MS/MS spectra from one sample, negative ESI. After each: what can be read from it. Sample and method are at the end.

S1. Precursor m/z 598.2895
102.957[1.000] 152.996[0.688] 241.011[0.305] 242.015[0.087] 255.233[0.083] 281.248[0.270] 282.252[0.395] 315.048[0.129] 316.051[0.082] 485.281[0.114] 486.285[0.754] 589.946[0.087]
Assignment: Best ion formula, uncertain: C25H51ClNNaO9P-. This ion alone may not settle the call. The spectrum may be mixed. Eluted at 3.0 min. Collision energy 30.
Peaks: 255.233 = C16H31O2-; 281.248 = C18H33O2-; 485.281 = C23H47ClO6P- (C2H4NNaO3 lost)

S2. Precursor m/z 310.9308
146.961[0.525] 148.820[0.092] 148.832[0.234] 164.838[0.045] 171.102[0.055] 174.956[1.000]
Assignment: Reads as inorganic or metal-containing ion. The spectrum may be mixed. Eluted at 3.2 min. Collision energy 30.

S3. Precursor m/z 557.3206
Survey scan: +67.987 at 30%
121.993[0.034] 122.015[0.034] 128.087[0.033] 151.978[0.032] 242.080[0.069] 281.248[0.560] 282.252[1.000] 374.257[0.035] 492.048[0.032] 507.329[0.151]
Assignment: Composition C26H52ClNO7P-; not identified further. The selected precursor is its M+1 isotope peak. Eluted at 3.3 min. Collision energy 30.

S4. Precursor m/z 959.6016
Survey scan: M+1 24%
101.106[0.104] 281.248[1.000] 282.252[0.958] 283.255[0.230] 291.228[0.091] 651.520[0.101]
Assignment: Best ion formula, uncertain: C46H91N2O14P2-. The selected precursor is its M+2 isotope peak. Eluted at 3.4 min. Collision energy 30.

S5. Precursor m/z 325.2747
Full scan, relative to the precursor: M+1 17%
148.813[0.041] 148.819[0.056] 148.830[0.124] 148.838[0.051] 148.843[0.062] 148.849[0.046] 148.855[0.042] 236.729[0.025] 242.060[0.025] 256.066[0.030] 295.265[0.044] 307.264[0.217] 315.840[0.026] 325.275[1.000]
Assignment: C20H37O3-; most likely C20H38O3 as [M-H]-. No structure assigned. Eluted at 3.5 min. Collision energy 30.

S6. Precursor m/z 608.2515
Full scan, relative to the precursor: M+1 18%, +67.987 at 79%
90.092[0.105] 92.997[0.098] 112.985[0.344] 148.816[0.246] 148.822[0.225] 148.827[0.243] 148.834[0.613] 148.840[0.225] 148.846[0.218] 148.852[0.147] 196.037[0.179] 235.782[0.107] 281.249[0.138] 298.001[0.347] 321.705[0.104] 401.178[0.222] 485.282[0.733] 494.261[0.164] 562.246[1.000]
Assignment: Losses from the precursor: CH2O2 to 562.246. Formula: undetermined. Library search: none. Eluted at 3.7 min. Collision energy 30.

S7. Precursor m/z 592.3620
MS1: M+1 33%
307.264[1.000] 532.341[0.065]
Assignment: Tentatively the lipid LPC 20:2 (C28H54NO7P, [M+HCOO]-). Eluted at 3.8 min. Collision energy 30.
Peaks: 307.264 = C20H35O2-; 532.341 = C27H51NO7P- (C2H4O2 lost)

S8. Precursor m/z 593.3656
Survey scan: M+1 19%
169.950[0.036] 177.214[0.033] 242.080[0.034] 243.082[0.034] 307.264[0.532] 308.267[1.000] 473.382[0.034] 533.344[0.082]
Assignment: Composition C29H55NO9P-; not identified further. The selected precursor is its M+1 isotope peak. Eluted at 3.8 min. Collision energy 30.

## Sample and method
Species: Helicoverpa armigera
Acquired on: Thermo Fusion Tribrid Orbitrap
Study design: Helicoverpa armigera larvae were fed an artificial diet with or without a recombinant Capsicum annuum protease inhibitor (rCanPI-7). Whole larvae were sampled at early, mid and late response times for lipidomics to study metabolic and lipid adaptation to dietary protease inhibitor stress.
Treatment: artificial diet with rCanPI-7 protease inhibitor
Medium: artificial diet
Method: negative mode
Time: early response (0.5-6 h)
Material: whole larvae
Study: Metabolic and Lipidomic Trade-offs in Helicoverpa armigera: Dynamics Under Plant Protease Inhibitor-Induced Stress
